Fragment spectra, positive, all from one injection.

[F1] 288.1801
288.182 100 C14H26NO5+ (precursor)
256.152 96
228.157 71 C12H22NO3+ (loss of C2H4O2)
242.175 56 C13H24NO3+ (loss of CH2O2)
143.070 24 C7H11O3+
146.116 21
243.175 18
209.118 13 C12H17O3+ (loss of C2H9NO2)
257.163 13
269.135 12
210.149 11 C12H20NO2+ (loss of C2H6O3)
239.019 10
261.045 10
217.207 10
229.161 9
128.102 8
156.170 8
182.149 7
258.159 6
Call: Ion C14H26NO5+, likely [M+H]+ of C14H25NO5; structure open. A better scan would help confirm this. Eluted at 4.2 min.

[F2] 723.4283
723.428 100 C37H64NaO12+ (precursor)
721.490 6
720.464 5
227.127 5
283.256 4
239.086 4 C19H11+
638.330 3 C31H51NaO12+•
185.096 3 C13H13O+
597.310 3
311.288 3
431.077 3
637.314 3
175.096 3 C8H15O4+
343.165 3
312.302 3
345.095 3
719.500 3
315.183 3
436.367 3 C29H49NaO+•
219.117 3 C17H15+
452.228 3
213.109 2 C9H18NaO4+
102.067 2
572.084 2
153.089 2 C7H14NaO2+
392.207 2
534.328 2
488.381 2
115.072 2
213.178 2
149.053 2
167.069 2 C9H11O3+
365.248 2 C25H33O2+
285.258 2 C21H33+
292.117 2
182.052 2
Call: Tentative composition C37H64NaO12+. This ion alone may not settle the call. Eluted at 7.0 min.

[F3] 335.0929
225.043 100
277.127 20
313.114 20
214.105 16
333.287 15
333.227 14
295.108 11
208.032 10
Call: Reads as siloxane background ion. A better scan would help confirm this. Eluted at 7.1 min.

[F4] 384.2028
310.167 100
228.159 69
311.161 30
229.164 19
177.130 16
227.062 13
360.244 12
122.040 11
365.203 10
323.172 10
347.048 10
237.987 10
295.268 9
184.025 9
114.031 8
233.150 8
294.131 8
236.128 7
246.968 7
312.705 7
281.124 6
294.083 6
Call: Formula: undetermined. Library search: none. Eluted at 4.1 min.

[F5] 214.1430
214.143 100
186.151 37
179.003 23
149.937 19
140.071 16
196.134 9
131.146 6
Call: Tentative composition C11H20NO3+. Eluted at 4.6 min.

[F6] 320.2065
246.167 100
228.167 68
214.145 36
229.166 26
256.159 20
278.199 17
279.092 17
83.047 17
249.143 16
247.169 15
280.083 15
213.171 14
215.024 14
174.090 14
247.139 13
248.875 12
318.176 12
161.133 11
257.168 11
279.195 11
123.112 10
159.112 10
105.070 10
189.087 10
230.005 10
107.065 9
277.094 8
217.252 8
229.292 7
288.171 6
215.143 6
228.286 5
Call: Small ions: 161.133 C12H17+, 105.070 C8H9+. Formula: undetermined. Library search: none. Eluted at 4.2 min.

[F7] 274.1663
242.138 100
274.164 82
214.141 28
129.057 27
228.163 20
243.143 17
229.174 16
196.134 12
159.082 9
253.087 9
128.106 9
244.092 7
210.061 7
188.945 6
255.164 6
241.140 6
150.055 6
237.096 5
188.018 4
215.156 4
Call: Ranked ion formulas (unconfirmed): C13H24NO5+ (38% of fragment height). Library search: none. Eluted at 4.0 min.

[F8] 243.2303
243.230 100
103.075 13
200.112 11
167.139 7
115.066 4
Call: Tentative composition C15H31O2+. Eluted at 7.2 min.

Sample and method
Source: Homo sapiens
Acquired on: maXis
Study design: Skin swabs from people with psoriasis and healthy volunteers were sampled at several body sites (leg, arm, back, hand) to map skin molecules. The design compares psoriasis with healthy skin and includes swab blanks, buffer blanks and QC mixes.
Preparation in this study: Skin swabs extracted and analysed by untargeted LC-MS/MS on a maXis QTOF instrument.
Material: skin swab
Clinical group: psoriasis
Data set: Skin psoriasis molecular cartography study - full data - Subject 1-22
